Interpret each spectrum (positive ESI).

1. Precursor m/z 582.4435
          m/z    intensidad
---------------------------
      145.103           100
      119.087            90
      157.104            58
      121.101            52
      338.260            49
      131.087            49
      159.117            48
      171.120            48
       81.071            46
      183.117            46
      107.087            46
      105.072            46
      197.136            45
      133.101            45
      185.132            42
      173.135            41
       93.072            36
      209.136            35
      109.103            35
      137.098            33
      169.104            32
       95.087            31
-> By mass alone: 159.117 C12H15+, 133.101 C10H13+, 121.101 C9H13+. No formula scored well. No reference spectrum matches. RT 6.6 min.

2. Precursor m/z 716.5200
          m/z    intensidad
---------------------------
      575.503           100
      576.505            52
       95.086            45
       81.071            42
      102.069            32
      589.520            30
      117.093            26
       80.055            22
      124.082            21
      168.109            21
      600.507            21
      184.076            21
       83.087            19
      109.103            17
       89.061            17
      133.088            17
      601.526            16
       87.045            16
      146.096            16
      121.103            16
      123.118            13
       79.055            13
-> Best ion formula, uncertain: C39H75NO8P+. RT 6.6 min.

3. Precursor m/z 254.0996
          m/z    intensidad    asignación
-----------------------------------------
      172.097           100 C8H14NO3+ (loss of C2H3NaO2)
       87.045            52     C4H7O2+
      173.100            11
      186.115             7
      194.079             6 C8H13NNaO3+ (loss of C2H4O2)
      101.060             4     C5H9O2+
       86.061             3
       88.049             2
-> [M+Na]+ of C10H17NO5; best candidate, uncertain: 2-[acetyl(2-acetyloxyethyl)amino]ethyl acetate, CC(=O)OCCN(CCOC(C)=O)C(C)=O. Estimated probability 0.65. RT 6.6 min.
Possible structures for C10H17NO5 [M+Na]+ (probability): 2-[acetyl(2-acetyloxyethyl)amino]ethyl acetate, CC(=O)OCCN(CCOC(C)=O)C(C)=O: 0.65 | none of these: 0.35

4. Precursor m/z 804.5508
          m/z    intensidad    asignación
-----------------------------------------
      146.982           100  C2H5NaO4P+
      621.485            47
       86.097            42     C5H12N+
      745.477            26
      804.550            25   precursor
      622.488            23
      746.480            15
       81.070            12       C6H9+
       95.086            11      C7H11+
      599.504             8
      623.494             6
      109.101             5      C8H13+
      747.486             4
       93.070             4       C7H9+
      600.506             4
      465.238             4
      123.117             3
       79.055             3
      107.086             2
      147.985             2
      121.101             2
       87.100             2
-> A weak lead: PC 36:4, C44H80NO8P, [M+Na]+. Estimated probability 0.60. RT 6.7 min.

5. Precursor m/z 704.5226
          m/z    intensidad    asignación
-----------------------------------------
      575.503           100
      576.506            54
       95.086            40      C7H11+
       81.070            34       C6H9+
      109.101            20      C8H13+
      169.026            14   C4H10O5P+
       83.086            14      C6H11+
      577.512            12
       85.102            12      C6H13+
      123.117            11      C9H15+
       97.102             8      C7H13+
       93.070             7       C7H9+
      121.101             6      C9H13+
      107.086             6      C8H11+
      239.236             5
      263.237             5
       79.055             5       C6H7+
      135.117             5     C10H15+
      133.101             4     C10H13+
      102.069             4
      137.134             4
      113.000             4
-> Ion formula C38H75NO8P+; adduct and structure open. Estimated probability 0.97. RT 6.7 min.

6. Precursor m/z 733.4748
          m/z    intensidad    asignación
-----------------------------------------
      134.982           100   CH5NaO4P+
      621.485            74
      622.489            37
      733.474            27   precursor
       81.070            19       C6H9+
       95.086            17      C7H11+
      184.073            14   C9H12O4+•
      599.503            14 C37H68NaO4+
      623.498            11
      102.068             9
      109.101             8      C8H13+
      620.472             7
       93.070             7       C7H9+
      124.082             7
      600.503             5
      453.237             5
      117.093             5
       80.055             5
      146.094             5
      123.117             4      C9H15+
      107.086             4      C8H11+
      168.107             4
-> Tentatively CCCCCC=CCC=CCCCCCCCC(=O)OCC(COP(=O)(O)OC)OC(=O)CCCCCCCC=CCC=CCCCCC or a related isomer (C40H71O8P, [M+Na]+). This scan alone may not settle the call. Estimated probability 0.56. RT 6.7 min.
Possible structures for C40H71O8P [M+Na]+ (probability): CCCCCC=CCC=CCCCCCCCC(=O)OCC(COP(=O)(O)OC)OC(=O)CCCCCCCC=CCC=CCCCCC: 0.56 | CCC=CCC=CCC=CCCCCCCCCCC(=O)OC(COC(=O)CCCCCCCC=CCCCCCC)COP(=O)(O)OC: 0.03 | none of these: 0.41

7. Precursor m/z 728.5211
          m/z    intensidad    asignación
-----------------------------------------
      599.503           100
      600.507            51
       81.070            38       C6H9+
       95.086            35      C7H11+
      109.102            17      C8H13+
      601.514            13
      184.073            11  C5H15NO4P+
       93.070            11       C7H9+
      123.117            11      C9H15+
      107.086            10      C8H11+
      169.026            10   C4H10O5P+
      121.101             9      C9H13+
       79.055             8       C6H7+
      263.237             8
      598.492             8
      133.101             8     C10H13+
       83.086             7      C6H11+
      135.117             7     C10H15+
       91.055             5       C7H7+
      105.070             5       C8H9+
      119.086             5      C9H11+
       97.102             5      C7H13+
-> Best ion formula, uncertain: C40H75NO8P+. Estimated probability 0.85. RT 6.7 min.

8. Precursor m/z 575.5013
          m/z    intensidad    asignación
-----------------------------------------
      575.506           100   precursor
       95.086            79      C7H11+
       81.070            69       C6H9+
      109.101            43      C8H13+
       83.087            33
      123.118            32
       85.103            22
       97.103            17
       93.071            16
      105.002            15
       79.056            15
      107.087            15
      121.103            14
      105.071            12       C8H9+
       82.075             6
      137.133             6     C10H17+
      239.239             6
      119.087             6
      135.118             5     C10H15+
      263.241             5
      133.102             5     C10H13+
      147.119             4
-> Best ion formula, uncertain: C37H67O4+. The call may need more than this one scan. Estimated probability 0.67. RT 6.7 min.

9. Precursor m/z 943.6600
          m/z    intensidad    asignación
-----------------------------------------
      943.662           100   precursor
      333.204            33 C18H30NaO4+
      649.457            15
      650.457            11
       93.071             7       C7H9+
      107.087             7      C8H11+
      666.451             6
      121.103             6      C9H13+
      146.983             6  C2H5NaO4P+
       91.056             6
       79.056             6
      633.459             5
       95.087             5      C7H11+
       91.927             4
      639.828             4
      269.109             4
      245.836             4
      119.086             3      C9H11+
-> Best ion formula, uncertain: C50H97NaO12P+. Estimated probability 0.51. RT 6.7 min.

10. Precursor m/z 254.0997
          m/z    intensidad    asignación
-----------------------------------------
      172.097           100 C8H14NO3+ (loss of C2H3NaO2)
       87.045            52     C4H7O2+
      254.099            13   precursor
      173.100            11
      194.079             6 C8H13NNaO3+ (loss of C2H4O2)
      186.112             6 C9H16NO3+ (loss of CHNaO2)
      101.060             4     C5H9O2+
       86.061             3
       88.048             3
-> [M+Na]+ of C10H17NO5; best candidate, uncertain: 2-[acetyl(2-acetyloxyethyl)amino]ethyl acetate, CC(=O)OCCN(CCOC(C)=O)C(C)=O. Class: Carboxylic acids and derivatives. Estimated probability 0.65. RT 6.8 min.
Possible structures for C10H17NO5 [M+Na]+ (probability): 2-[acetyl(2-acetyloxyethyl)amino]ethyl acetate, CC(=O)OCCN(CCOC(C)=O)C(C)=O: 0.65 | none of these: 0.35

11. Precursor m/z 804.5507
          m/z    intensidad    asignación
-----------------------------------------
      146.982           100  C2H5NaO4P+
      621.485            42
       86.097            39     C5H12N+
      622.489            21
      745.477            21
      804.551            19   precursor
       81.070            13       C6H9+
      746.482            12
       95.086            11      C7H11+
      599.503             8 C37H68NaO4+
      109.101             5      C8H13+
      623.494             5
       93.070             4       C7H9+
      600.507             4
      747.483             4
      465.237             3
      123.117             3
       79.055             3
      121.101             3
      107.086             2
       87.100             2
      147.985             2
-> A weak lead: PC 36:4, C44H80NO8P, [M+Na]+. Estimated probability 0.60. RT 6.8 min.

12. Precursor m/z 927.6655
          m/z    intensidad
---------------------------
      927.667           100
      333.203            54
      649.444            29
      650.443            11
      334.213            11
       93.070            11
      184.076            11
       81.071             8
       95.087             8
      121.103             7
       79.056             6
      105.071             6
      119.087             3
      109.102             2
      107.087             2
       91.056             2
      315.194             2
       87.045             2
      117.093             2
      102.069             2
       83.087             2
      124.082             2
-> Best ion formula, uncertain: C57H92NaO8+. RT 6.8 min.

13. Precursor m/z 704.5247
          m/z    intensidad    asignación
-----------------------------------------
      575.503           100   C37H67O4+
      576.507            54
       95.086            31      C7H11+
       81.071            29       C6H9+
      109.102            16      C8H13+
      169.026            12   C4H10O5P+
      577.511            10
       83.086            10      C6H11+
      123.117            10      C9H15+
       85.102             9      C6H13+
       97.102             7      C7H13+
       93.070             5       C7H9+
      263.237             5    C18H31O+
      121.101             5      C9H13+
      239.237             5    C16H31O+
      107.086             5      C8H11+
       79.056             4
      137.133             4
      102.069             4
      119.087             3
      313.279             3
      133.101             3
-> Likely formula C38H71O8P ([M+NH4]+, ion C38H75NO8P+). Class: Glycerophospholipids. Estimated probability 0.97. RT 6.8 min.
Possible structures for C38H71O8P [M+NH4]+ (probability): CCCCCC=CCC=CCCCCCCCC(=O)OC(COC(=O)CCCCCCCCCCCCCCC)COP(=O)(O)OC: 0.30 | CCCCCC=CCC=CCCCCCCCC(=O)OCC(COP(=O)(O)OC)OC(=O)CCCCCCCCCCCCCCC (in silico): 0.04 | none of these: 0.66

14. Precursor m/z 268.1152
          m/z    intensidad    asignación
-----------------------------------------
      186.112           100 C9H16NO3+ (loss of C2H3NaO2)
      172.097            66 C8H14NO3+ (loss of C3H5NaO2)
      101.060            57     C5H9O2+
       87.045            47     C4H7O2+
      268.115            27   precursor
      187.116            11
       98.986             8
      173.103             7
      208.097             3
      194.081             3
      102.064             2
-> Likely formula C11H19NO5 ([M+Na]+, ion C11H19NNaO5+). This ion alone may not settle the call. Estimated probability 0.72. RT 6.8 min.

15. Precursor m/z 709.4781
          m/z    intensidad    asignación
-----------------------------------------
      134.982           100   CH5NaO4P+
      597.485            67
      598.489            36
      709.477            25   precursor
       95.086            21      C7H11+
       81.071            18       C6H9+
      599.498            15
      575.504            15
      109.102            10      C8H13+
      576.507             7
       93.070             6       C7H9+
       85.102             5      C6H13+
      123.117             5      C9H15+
      107.086             5      C8H11+
       83.086             4      C6H11+
      121.102             4
      453.238             4
       97.102             3
       79.055             3
      135.117             3
      146.094             3
      119.086             3
-> Tentatively CCCCCC=CCC=CCCCCCCCCCC(=O)OC(COC(=O)CCCCCCCCCCCCC)COP(=O)(O)OC or a related isomer (C38H71O8P, [M+Na]+). Estimated probability 0.52. RT 6.8 min.
Possible structures for C38H71O8P [M+Na]+ (probability): CCCCCC=CCC=CCCCCCCCC(=O)OC(COC(=O)CCCCCCCCCCCCCCC)COP(=O)(O)OC: 0.21 | CCCC=CCC=CCCCCCCCC(=O)OC(COC(=O)CCCCCCCCCCCCCCCCC)COP(=O)(O)OC: 0.04 | CCCCCC=CCC=CCCCCCCCCCC(=O)OC(COC(=O)CCCCCCCCCCCCC)COP(=O)(O)OC: 0.03 | CCCCCCC=CCC=CCCCCCCCC(=O)OC(COC(=O)CCCCCCCCCCCCCC)COP(=O)(O)OC: 0.03 | none of these: 0.69

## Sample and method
Organism or sample type: Zea mays
Mass spectrometer: Q-Exactive
Study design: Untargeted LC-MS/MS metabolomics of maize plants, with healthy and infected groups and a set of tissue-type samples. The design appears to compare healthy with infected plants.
Method: Q-Exactive LC-MS/MS
Health: healthy
Study: 3D-Maize I
Keywords: Maize, Metabolomics, LC-MS/MS
